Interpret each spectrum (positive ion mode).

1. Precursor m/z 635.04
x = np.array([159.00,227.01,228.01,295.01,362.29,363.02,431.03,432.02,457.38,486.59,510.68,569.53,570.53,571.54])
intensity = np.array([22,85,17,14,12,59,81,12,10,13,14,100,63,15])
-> Reads as inorganic or metal-containing ion. A better scan would help confirm this. Retention 11.4 min.

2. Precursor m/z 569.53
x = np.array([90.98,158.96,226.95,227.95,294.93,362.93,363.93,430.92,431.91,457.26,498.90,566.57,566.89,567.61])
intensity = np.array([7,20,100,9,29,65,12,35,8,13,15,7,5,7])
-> Reads as inorganic or metal-containing ion. Retention 11.3 min.

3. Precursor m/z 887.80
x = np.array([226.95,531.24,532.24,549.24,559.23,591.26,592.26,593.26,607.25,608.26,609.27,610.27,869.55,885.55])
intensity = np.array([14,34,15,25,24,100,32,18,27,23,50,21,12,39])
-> Ion formula probably C57H107O6+. A better scan would help confirm this. Retention 11.8 min.

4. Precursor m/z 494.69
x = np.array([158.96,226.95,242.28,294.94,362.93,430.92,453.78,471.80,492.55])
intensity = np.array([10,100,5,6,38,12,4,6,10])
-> Reads as inorganic or metal-containing ion. Retention 11.6 min.

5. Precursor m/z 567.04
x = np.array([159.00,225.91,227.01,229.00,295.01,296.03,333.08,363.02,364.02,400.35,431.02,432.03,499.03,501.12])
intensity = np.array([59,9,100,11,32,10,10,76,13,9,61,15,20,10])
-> Reads as inorganic or metal-containing ion. A better scan would help confirm this. Retention 11.9 min.

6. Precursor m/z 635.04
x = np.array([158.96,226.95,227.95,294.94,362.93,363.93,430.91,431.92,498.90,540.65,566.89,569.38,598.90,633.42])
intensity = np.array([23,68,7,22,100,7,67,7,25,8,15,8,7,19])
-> Reads as inorganic or metal-containing ion. Retention 10.6 min.

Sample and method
Species: Cyanobacteria
MS platform: maXis
Preparation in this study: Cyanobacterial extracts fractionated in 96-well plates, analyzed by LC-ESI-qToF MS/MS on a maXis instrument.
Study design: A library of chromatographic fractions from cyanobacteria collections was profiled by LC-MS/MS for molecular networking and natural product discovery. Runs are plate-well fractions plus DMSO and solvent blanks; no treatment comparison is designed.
Sample: method: LC-ESI-qToF MS/MS, maXis
Study: Cyanobacteria
Accession: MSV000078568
